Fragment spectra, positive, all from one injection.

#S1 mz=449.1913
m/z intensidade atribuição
215.1067 1.00 C14H15O2+
232.1334 0.57 C14H18NO2+
233.1169 0.44 C14H17O3+
449.1909 0.39 precursor
250.1432 0.37 C14H20NO3+
159.0439 0.30 C10H7O2+
390.1562 0.18 C20H24NO7+ (C2H5NO lost)
97.0269 0.17 C5H5O2+
372.1408 0.16 C20H22NO6+ (C2H7NO2 lost)
216.1095 0.16
158.0443 0.14 C6H8NO4+
197.0963 0.13 C14H13O+
149.0604 0.13 C9H9O2+
217.0835 0.12 C13H13O3+
407.1812 0.12 C20H27N2O7+ (C2H2O lost)
145.0668 0.09
173.0590 0.09 C11H9O2+
140.0318 0.08 C6H6NO3+
123.0056 0.08
172.0604 0.07 C7H10NO4+
187.1091 0.07 C13H15O+
147.0445 0.07 C9H7O2+
139.0495 0.06 C6H7N2O2+
175.0713 0.06 C6H11N2O4+
276.1244 0.06 C15H18NO4+
285.1446 0.06
226.1083 0.06
116.0704 0.06 C5H10NO2+
Which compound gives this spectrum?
[M+H]+ of C22H28N2O8; a weak lead is CC(=O)NC1CC(=O)OC1C(O)C(=O)NC(CC(C)C)C1Cc2cccc(O)c2C(=O)O1 or something close to it. (p = 0.52). Retention 396 s.
Possible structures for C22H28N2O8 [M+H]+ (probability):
  42% CC(=O)NC1CC(=O)OC1C(O)C(=O)NC(CC(C)C)C1Cc2cccc(O)c2C(=O)O1
  58% none of these

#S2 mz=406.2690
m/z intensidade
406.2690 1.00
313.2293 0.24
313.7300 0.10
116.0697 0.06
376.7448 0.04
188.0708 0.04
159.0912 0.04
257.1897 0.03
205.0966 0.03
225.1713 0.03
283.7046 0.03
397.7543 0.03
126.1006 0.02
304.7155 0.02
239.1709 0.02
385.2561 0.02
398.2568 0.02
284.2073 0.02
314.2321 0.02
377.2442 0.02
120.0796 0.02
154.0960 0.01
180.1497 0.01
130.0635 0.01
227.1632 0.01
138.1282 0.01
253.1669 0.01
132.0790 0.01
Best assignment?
Fragments with one fitting formula: 138.1282 C9H16N+, 116.0697 C5H10NO2+. Retention 371 s.

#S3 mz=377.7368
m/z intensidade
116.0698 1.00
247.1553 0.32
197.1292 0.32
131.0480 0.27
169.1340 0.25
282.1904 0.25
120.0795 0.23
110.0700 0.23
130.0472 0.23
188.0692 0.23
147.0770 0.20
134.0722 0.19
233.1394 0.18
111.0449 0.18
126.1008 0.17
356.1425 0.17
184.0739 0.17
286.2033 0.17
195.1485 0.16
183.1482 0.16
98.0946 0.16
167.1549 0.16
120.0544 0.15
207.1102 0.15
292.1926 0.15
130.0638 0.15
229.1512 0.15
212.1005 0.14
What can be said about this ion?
Fragments with one fitting formula: 167.1549 C10H19N2+, 116.0698 C5H10NO2+, 98.0946 C6H12N+. Retention 374 s.

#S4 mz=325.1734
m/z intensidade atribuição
155.0422 1.00 C4H8N2NaO3+
325.1727 0.88 precursor
308.1460 0.42 C14H23NNaO5+ (NH3 lost)
169.0284 0.23
236.1619 0.11
127.0175 0.11
279.1360 0.09
97.9903 0.09
211.1306 0.09
138.0150 0.09 C4H5NNaO3+
171.0067 0.09
309.1497 0.08
120.0796 0.07
156.0460 0.07
187.0380 0.07
133.0597 0.06
310.1067 0.06
116.0693 0.05 C5H10NO2+
105.0322 0.05
189.0172 0.05
109.9902 0.05
185.0011 0.05
97.0643 0.04 C6H9O+
135.1161 0.04 C10H15+
297.1489 0.04
109.0359 0.04 C3H6N2NaO+
Identity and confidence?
Ion C14H26N2NaO5+, likely [M+Na]+ of C14H26N2O5; structure open. A better scan would help confirm this. (p = 0.83). Retention 388 s.
Possible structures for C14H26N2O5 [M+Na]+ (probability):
  12% 3-hydroxydecanoyl asparagine, CCCCCCCC(O)CC(=O)NC(CC(N)=O)C(=O)O (in silico)
  88% none of these

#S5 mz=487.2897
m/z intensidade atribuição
215.1391 1.00 C10H19N2O3+
459.1910 0.65
188.1429 0.65 C13H18N+
273.1597 0.59 C16H21N2O2+
245.1649 0.51 C15H21N2O+
374.2080 0.37
413.1865 0.35
385.1893 0.31 C20H25N4O4+
132.0795 0.28 C9H10N+
229.1344 0.24 C14H17N2O+
487.2919 0.21 precursor
441.1810 0.19
460.1929 0.17
386.1938 0.15 C22H28NO5+
131.0484 0.15 C9H7O+
274.1629 0.14
470.1610 0.14
442.1677 0.14
189.1464 0.13
216.1428 0.13
229.0973 0.12
370.1797 0.12
116.0688 0.11 C5H10NO2+
357.1950 0.10 C24H25N2O+
414.1880 0.09
257.1295 0.09
246.1702 0.08
169.1331 0.07 C9H17N2O+
What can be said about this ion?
Ion C26H39N4O5+, likely [M+H]+ of C26H38N4O5; structure open. A better scan would help confirm this. (p = 0.73). Retention 392 s.

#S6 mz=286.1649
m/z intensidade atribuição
135.1166 1.00 C10H15+
133.0603 0.74
97.0636 0.66 C6H9O+
99.0065 0.56 C4H3O3+
107.0843 0.49 C8H11+
95.0837 0.47 C7H11+
153.1266 0.36 C10H17O+
98.0226 0.35 C4H4NO2+
116.0331 0.28 C4H6NO3+
109.1003 0.26 C8H13+
178.0859 0.19
105.0688 0.14 C8H9+
136.1184 0.14
132.0810 0.12 C9H10N+
111.0795 0.10 C7H11O+
111.1163 0.10 C8H15+
170.1547 0.08 C10H20NO+
152.1437 0.08 C10H18N+
129.1017 0.07
221.0931 0.07
130.0860 0.06 C6H12NO2+
125.1309 0.06 C9H17+
114.0883 0.06
128.1427 0.06 C8H18N+
194.0975 0.06
196.1677 0.06 C12H22NO+ (C2H2O4 lost)
110.0701 0.06
98.0675 0.05
Annotation?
Ion formula probably C14H24NO5+. This ion alone may not settle the call. (p = 0.68). Retention 386 s.

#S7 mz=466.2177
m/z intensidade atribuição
239.0864 1.00
196.0756 0.87 C13H10NO+
163.0876 0.81
116.0690 0.59 C5H10NO2+
98.9069 0.51
229.1545 0.46 C11H21N2O3+
120.0794 0.46
130.0636 0.45 C9H8N+
319.0961 0.44 C20H15O4+
104.0507 0.34 C7H6N+
133.0589 0.33 C4H9N2O3+
244.1665 0.33
217.1327 0.33 C13H17N2O+
232.1344 0.32 C14H18NO2+
211.0877 0.28 C13H11N2O+
110.0698 0.27 C5H8N3+
210.1585 0.27 C11H20N3O+
159.0461 0.25
215.1081 0.25
202.0655 0.24
211.1418 0.24 C11H19N2O2+
270.0647 0.24
322.1596 0.24
301.1310 0.23 C20H17N2O+
147.1112 0.23 C6H15N2O2+
224.0898 0.23 C11H14NO4+
130.0852 0.22 C6H12NO2+
217.0390 0.22
Identity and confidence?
Ion C22H32N3O8+, likely [M+NH4]+ of C22H28N2O8; structure open. A better scan would help confirm this. (p = 0.75). Retention 390 s.
Possible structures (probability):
  31% CC(=O)NC1CC(=O)OC1C(O)C(=O)NC(CC(C)C)C1Cc2cccc(O)c2C(=O)O1 as [M+NH4]+
  11% CC(=O)NC(CC(N)=O)C(O)C(O)C(=O)NC(CC(C)C)C1Cc2cccc(O)c2C(=O)O1 as [M+H]+
  58% none of these

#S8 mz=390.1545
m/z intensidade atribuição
188.1430 1.00 C13H18N+
132.0798 0.60 C9H10N+
277.1543 0.56
120.0799 0.28
245.1649 0.25
189.1463 0.14
231.1489 0.13
273.1601 0.10
278.1574 0.09
105.0685 0.08 C8H9+
133.0833 0.06
130.0644 0.06 C9H8N+
98.0951 0.05 C6H12N+
131.0722 0.05
What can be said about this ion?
Ion C20H24NO7+, likely [M+H]+ of C20H23NO7; structure open. A better scan would help confirm this. (p = 0.85). Retention 393 s.
Possible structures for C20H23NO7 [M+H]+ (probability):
  46% AI-77-F, CC(C)CC(NC(=O)C(O)C1C=CC(=O)O1)C1Cc2cccc(O)c2C(=O)O1
  54% none of these

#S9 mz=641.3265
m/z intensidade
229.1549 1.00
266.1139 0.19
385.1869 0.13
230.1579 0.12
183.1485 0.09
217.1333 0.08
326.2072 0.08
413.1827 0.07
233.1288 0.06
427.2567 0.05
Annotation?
Unassigned. Retention 372 s.

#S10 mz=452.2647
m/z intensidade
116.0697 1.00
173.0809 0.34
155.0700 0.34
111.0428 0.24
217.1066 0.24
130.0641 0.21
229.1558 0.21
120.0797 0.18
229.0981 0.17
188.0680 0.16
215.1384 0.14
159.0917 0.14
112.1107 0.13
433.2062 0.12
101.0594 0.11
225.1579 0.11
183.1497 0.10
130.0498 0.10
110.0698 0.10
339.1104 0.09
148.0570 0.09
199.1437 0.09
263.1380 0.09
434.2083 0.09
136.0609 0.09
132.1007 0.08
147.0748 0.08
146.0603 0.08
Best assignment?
Fragments with one fitting formula: 116.0697 C5H10NO2+, 112.1107 C7H14N+. Retention 369 s.

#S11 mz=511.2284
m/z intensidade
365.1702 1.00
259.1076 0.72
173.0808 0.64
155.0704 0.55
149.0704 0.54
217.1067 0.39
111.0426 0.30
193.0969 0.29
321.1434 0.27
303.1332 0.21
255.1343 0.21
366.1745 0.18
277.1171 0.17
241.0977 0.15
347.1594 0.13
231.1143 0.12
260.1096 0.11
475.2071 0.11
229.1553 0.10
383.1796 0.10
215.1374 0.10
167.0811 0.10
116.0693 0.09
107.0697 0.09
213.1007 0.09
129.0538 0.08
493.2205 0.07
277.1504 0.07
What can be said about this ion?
Losses from the precursor: 2 H2O to 475.2071, C6H10O4 to 365.1702. Ranked ion formulas (unconfirmed): C22H40O11P+, score 0.64; C24H35N2O10+, score 0.13. If right, neutral C22H39O11P, [M+H]+. Under C22H40O11P+: main product ions: 493.2205 C22H38O10P+, 475.2071 C22H36O9P+, 383.1796 C16H32O8P+, 365.1702 C16H30O7P+, 347.1594 C16H28O6P+, 321.1434 C14H26O6P+, 303.1332 C14H24O5P+, 277.1171 C12H22O5P+, 229.1553 C16H21O+, 217.1067 C10H17O5+, 193.0969 C8H18O3P+, 173.0808 C8H13O4+, 167.0811 C6H16O3P+, 155.0704 C8H11O3+, 129.0538 C6H9O3+, 111.0426 C6H7O2+, 107.0697 C4H11O3+. Retention 374 s.

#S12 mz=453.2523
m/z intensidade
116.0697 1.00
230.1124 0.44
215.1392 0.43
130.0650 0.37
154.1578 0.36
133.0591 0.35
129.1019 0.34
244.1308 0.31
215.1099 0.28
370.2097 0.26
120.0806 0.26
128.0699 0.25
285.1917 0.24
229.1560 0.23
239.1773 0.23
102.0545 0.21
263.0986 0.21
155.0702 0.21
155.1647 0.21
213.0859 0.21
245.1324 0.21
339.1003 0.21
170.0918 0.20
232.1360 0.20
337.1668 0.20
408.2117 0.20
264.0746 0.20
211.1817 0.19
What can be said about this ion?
Fragments with one fitting formula: 154.1578 C10H20N+, 116.0697 C5H10NO2+, 102.0545 C4H8NO2+. Retention 385 s.

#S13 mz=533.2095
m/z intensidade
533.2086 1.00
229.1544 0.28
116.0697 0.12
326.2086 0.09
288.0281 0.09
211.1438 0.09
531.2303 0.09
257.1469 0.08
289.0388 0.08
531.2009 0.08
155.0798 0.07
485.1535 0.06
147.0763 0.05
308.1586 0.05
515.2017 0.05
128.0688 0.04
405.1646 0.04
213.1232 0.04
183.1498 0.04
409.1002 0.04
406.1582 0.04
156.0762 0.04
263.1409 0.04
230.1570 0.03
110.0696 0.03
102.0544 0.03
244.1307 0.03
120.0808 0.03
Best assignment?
Losses from the precursor: H2O to 515.2017. Fragments with one fitting formula: 116.0697 C5H10NO2+, 102.0544 C4H8NO2+. Ranked ion formulas (unconfirmed): C26H33N2O10+, score 0.27. Retention 376 s.

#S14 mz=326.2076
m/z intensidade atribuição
178.1339 1.00 C10H16N3+
116.0694 0.71 C5H10NO2+
229.1546 0.41 C11H21N2O3+ (C5H7NO lost)
151.1223 0.32 C9H15N2+
291.2166 0.20
319.2125 0.14
189.1020 0.13
122.0702 0.12 C6H8N3+
179.1367 0.10
156.0807 0.08 C11H10N+
320.2164 0.07
95.0597 0.07 C5H7N2+
183.1536 0.07
211.1432 0.07 C11H19N2O2+
230.1552 0.06
120.0795 0.06
110.0383 0.05
110.0701 0.05 C5H8N3+
246.1944 0.05 C15H24N3+ (CH4O4 lost)
247.1989 0.05
152.1242 0.05
131.0480 0.05 C9H7O+
184.0755 0.05
134.0757 0.05
161.1086 0.05
109.0776 0.05
178.0779 0.05
119.0592 0.05 C7H7N2+
What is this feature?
Ion C16H28N3O4+, likely [M+H]+ of C16H27N3O4; structure open. A better scan would help confirm this. (p = 0.70). Retention 366 s.

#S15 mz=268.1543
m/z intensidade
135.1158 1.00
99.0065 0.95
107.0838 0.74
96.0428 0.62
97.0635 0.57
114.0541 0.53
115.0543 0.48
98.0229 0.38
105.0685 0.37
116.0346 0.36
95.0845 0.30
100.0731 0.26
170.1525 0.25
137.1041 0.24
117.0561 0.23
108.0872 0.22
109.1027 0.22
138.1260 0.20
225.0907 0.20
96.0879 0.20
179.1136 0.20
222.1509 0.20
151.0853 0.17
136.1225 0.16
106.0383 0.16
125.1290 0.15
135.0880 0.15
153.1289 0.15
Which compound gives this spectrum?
Losses from the precursor: CH2O2 to 222.1509. Ranked ion formulas (unconfirmed): C14H22NO4+, score 0.57; C11H26NO4S+, score 0.09. If right, neutral C14H21NO4, [M+H]+. Under C14H22NO4+: fragments: 170.1525 C10H20NO+, 138.1260 C9H16N+, 135.1158 C10H15+, 116.0346 C4H6NO3+, 115.0543 C9H7+, 114.0541 C5H8NO2+, 107.0838 C8H11+, 105.0685 C8H9+, 99.0065 C4H3O3+, 98.0229 C4H4NO2+, 97.0635 C6H9O+, 96.0428 C5H6NO+, 95.0845 C7H11+. Retention 388 s.

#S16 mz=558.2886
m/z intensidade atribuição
558.2884 1.00 precursor
360.1927 0.42
445.2053 0.42
229.1542 0.40
116.0697 0.31 C5H10NO2+
263.1389 0.26
129.1011 0.17 C6H13N2O+
226.1198 0.16
510.7873 0.10
446.2079 0.10
326.2066 0.09
440.2466 0.08
230.1569 0.08
102.0527 0.08
468.2447 0.08
183.1495 0.08 C10H19N2O+
198.1235 0.08
341.1807 0.07
244.1296 0.07
348.1516 0.07
361.1931 0.07
120.0798 0.06
348.1873 0.06
511.2896 0.06
115.0875 0.05 C5H11N2O+
147.0760 0.05
339.2050 0.05
211.1448 0.05
What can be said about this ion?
Ion C26H41N5NaO7+, likely [M+Na]+ of C26H41N5O7; structure open. This ion alone may not settle the call. (p = 0.82). Retention 367 s.

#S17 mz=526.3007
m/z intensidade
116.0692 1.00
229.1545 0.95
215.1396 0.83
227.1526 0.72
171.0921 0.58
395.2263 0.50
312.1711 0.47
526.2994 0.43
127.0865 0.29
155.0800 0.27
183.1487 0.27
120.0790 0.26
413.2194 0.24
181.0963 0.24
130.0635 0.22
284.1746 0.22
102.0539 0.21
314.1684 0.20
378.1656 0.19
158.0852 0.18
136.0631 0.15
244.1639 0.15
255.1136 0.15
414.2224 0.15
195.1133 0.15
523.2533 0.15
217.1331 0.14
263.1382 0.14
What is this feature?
Fragments with one fitting formula: 116.0692 C5H10NO2+, 102.0539 C4H8NO2+. Retention 377 s.

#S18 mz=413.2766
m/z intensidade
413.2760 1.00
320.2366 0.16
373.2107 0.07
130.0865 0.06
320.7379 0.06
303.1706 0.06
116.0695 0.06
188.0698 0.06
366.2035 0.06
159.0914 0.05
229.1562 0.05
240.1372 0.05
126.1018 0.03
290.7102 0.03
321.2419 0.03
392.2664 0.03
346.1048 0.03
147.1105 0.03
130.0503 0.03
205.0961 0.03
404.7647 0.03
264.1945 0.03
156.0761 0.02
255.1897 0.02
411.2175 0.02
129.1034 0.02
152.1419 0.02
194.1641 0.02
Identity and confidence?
Fragments with one fitting formula: 147.1105 C6H15N2O2+, 129.1034 C6H13N2O+, 116.0695 C5H10NO2+. Retention 389 s.

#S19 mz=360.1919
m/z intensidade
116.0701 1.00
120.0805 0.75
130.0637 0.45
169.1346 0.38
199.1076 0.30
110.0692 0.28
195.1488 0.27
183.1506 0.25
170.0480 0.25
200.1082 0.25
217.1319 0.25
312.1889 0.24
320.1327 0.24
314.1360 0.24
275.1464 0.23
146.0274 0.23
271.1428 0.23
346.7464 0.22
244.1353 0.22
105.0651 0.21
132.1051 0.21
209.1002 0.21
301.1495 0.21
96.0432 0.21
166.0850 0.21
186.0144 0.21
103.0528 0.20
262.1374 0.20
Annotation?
Losses from the precursor: CH4S to 312.1889. Fragments with one fitting formula: 169.1346 C9H17N2O+, 116.0701 C5H10NO2+. Ranked ion formulas (unconfirmed): C16H30N3O4S+, score 0.12. Retention 364 s.

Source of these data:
Sample origin: Photorhabdus or Xenorhabdus
Instrument: impact
Preparation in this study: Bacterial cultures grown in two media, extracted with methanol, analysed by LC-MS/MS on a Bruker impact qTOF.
Method: Bruker impact qTOF LC-MS/MS
Material: bacterial culture extract
Extract: methanol
Dataset: PhotoXeno Thai screen
Keywords: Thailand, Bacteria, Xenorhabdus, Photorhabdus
